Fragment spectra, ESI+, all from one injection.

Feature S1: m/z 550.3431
Top (50-100%): 133.0861 [C6H13O3+] / 89.0603 [C4H9O2+] | High (15-50%): 177.1122 [C8H17O4+] | Mid (4-15%): 533.3179 [C23H49O13+ (NH3 lost)] / 189.1122 [C9H17O4+] / 145.0859 [C7H13O3+] / 101.0602 [C5H9O2+] / 87.0446 [C4H7O2+] | Low (0-4%): 283.1745 / 239.1486 / 221.1390 / 215.1284 / 195.1229 / 131.0702 / 127.0758 / 120.0807 / 99.0444 / 83.0496
ID: Tentatively OCCOCCOCCOCC(COCCOCCO)(COCCOCCO)COCCOCCO or a related isomer (C23H48O13, [M+NH4]+). Elutes at 4.0 min.

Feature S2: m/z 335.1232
Top (50-100%): 142.0863 [C7H12NO2+] / 125.0599 [C7H9O2+] | High (15-50%): 97.0653 [C6H9O+] | Mid (4-15%): 317.1458 / 299.1013 / 194.0447 [C9H8NO4+] / 176.0342 [C9H6NO3+] / 81.0706 [C6H9+] / 79.0548 [C6H7+] | Low (0-4%): 318.1358 / 317.1099 / 299.1336 / 289.1490 / 281.0914 / 256.1334 / 178.0498 / 124.0759
ID: Best ion formula, uncertain: C16H19N2O6+. Elutes at 4.0 min.

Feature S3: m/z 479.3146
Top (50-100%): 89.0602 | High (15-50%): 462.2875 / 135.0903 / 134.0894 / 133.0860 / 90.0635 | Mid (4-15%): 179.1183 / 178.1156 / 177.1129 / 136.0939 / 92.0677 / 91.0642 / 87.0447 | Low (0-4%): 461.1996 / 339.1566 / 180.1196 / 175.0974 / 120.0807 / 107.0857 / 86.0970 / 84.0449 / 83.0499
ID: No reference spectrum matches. No confident formula. Low-mass fragments fit 133.0860 C6H13O3+, 89.0602 C4H9O2+. Often a marker: 133.0860 (polyethylene glycol unit), 89.0602 (polyethylene glycol unit); isomers are possible. Elutes at 4.0 min.

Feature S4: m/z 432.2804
Top (50-100%): 133.0860 [C6H13O3+ from *CCOCCOCCO] / 89.0602 [C4H9O2+ from *CCOCCO] | High (15-50%): 415.2532 / 177.1124 [C8H17O4+ from *CCOCCOCCOCCO] | Mid (4-15%): 397.1478 / 391.1796 / 391.1338 / 379.1761 / 379.1382 / 351.1436 / 109.0651 [C7H9O+] / 87.0445 [C4H7O2+] / 86.0971 | Low (0-4%): 414.1623 / 361.1669 / 361.1268 / 333.1347 / 315.1220 / 221.1373 / 163.0760 / 161.0955 / 131.0702
ID: [M+NH4]+ of C18H38O10, probably Nonaethylene glycol, OCCOCCOCCOCCOCCOCCOCCOCCOCCO. Elutes at 4.1 min.
Ranked candidates for C18H38O10 [M+NH4]+: Nonaethylene glycol, OCCOCCOCCOCCOCCOCCOCCOCCOCCO, p=0.84 | other, p=0.16

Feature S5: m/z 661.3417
Top (50-100%): 547.3327 / 133.0860 [C6H13O3+] / 89.0602 [C4H9O2+] | High (15-50%): 564.3585 | Mid (4-15%): 177.1118 [C8H17O4+] / 87.0445 [C4H7O2+] | Low (0-4%): 630.9398 / 627.3062 / 581.6427 / 459.2808 / 306.1363 / 221.1386 / 175.0955 / 131.0701 / 105.1230 / 86.0970
ID: Best ion formula, uncertain: C24H57N2O16S+. This ion alone may not settle the call. Elutes at 4.1 min.

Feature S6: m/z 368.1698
Top (50-100%): 368.1688 / 351.1436 / 333.1338 | High (15-50%): 350.1607 / 333.1703 / 315.1587 / 315.1226 / 305.1389 / 297.1127 / 287.1272 / 269.1540 / 269.1177 / 259.1336 / 243.1383 / 241.1223 | Mid (4-15%): 350.1956 / 350.1218 / 332.1514 / 297.1474 / 287.1629 / 229.1225 / 136.0759
ID: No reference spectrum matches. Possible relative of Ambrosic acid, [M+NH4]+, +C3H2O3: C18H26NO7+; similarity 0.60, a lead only. Formula candidates: C18H26NO7+ 0.85. If C18H26NO7+: main product ions: 351.1436 C18H23O7+, 350.1607 C18H24NO6+, 333.1338 C18H21O6+, 315.1226 C18H19O5+, 305.1389 C17H21O5+, 297.1127 C18H17O4+, 269.1177 C17H17O3+, 259.1336 C16H19O3+, 243.1383 C16H19O2+, 241.1223 C16H17O2+, 229.1225 C15H17O2+. Losses from the precursor: NH3 to 351.1436, H2O to 350.1607, H2O + NH3 to 333.1338. Elutes at 4.1 min.

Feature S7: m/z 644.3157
Top (50-100%): 133.0860 [C6H13O3+] / 89.0602 [C4H9O2+] | High (15-50%): 547.3341 [C24H51O13+ (H3NO3S lost)] / 177.1120 [C8H17O4+] | Mid (4-15%): 564.3594 / 547.5825 / 515.9231 / 503.3000 / 478.4979 / 184.0728 / 131.0698 [C6H11O3+] / 87.0447 [C4H7O2+] / 86.0970
ID: Best ion formula, uncertain: C24H54NO16S+. Elutes at 4.1 min.

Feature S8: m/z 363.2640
Top (50-100%): 363.2650 [C21H35N2O3+ (precursor)] | Low (0-4%): 346.2393 [C21H32NO3+ (NH3 lost)] / 346.1313 / 345.2546 [C21H33N2O2+ (H2O lost)] / 345.1853 / 345.1370 / 327.1607 / 299.1665 / 299.1326 / 281.1548 / 264.1960 [C16H26NO2+ (C5H9NO lost)] / 253.1221 / 246.1855 [C16H24NO+] / 211.1120 / 166.1230 [C10H16NO+] / 161.0964 [C11H13O+] / 150.1283 [C10H16N+] / 148.1122 [C10H14N+] / 131.0854 [C10H11+] / 124.1125 [C8H14N+] / 109.0651 [C7H9O+] / 93.0704 [C7H9+]
ID: Best ion formula, uncertain: C21H35N2O3+. Elutes at 4.1 min.

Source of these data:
Source given for the study: environmental samples
MS platform: Q Exactive
Preparation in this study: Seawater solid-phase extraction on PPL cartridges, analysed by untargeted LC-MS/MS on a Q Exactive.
Extract: PPL solid-phase extraction
Material: coastal sea water DOM
Project: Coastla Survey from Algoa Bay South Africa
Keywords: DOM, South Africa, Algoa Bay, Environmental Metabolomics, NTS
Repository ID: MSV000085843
